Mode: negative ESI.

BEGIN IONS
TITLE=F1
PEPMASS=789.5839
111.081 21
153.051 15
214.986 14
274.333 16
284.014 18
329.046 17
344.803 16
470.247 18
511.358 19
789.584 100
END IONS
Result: Best ion formula, uncertain: C47H81O9-. This scan alone may not settle the call. Eluted at 5.0 min. Energy setting: 35.

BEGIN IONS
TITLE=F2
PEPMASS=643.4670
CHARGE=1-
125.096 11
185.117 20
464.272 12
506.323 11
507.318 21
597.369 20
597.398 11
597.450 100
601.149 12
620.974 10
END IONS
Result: Candidate ion formulas, none certain: C38H63N2O6- 0.09. Eluted at 5.4 min. Energy setting: 35.

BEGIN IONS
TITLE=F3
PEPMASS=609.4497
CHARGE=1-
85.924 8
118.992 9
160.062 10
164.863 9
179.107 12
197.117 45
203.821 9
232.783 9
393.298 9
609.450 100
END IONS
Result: Candidate ion formulas, none certain: C34H61N2O7- 0.09. Eluted at 5.1 min. Energy setting: 35.

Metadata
Organism: Homo sapiens
MS platform: Obitrap ID-X Tribrid
Study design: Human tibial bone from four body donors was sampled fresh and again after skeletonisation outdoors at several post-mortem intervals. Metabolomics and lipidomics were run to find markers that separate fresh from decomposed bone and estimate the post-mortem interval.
Clinical group: deceased body donor
Decomposition stage: Fresh
Material: tibial bone
Method: HILIC, negative ESI, metabolomics
Time: 2-10 days (fresh, pre-placement)
Data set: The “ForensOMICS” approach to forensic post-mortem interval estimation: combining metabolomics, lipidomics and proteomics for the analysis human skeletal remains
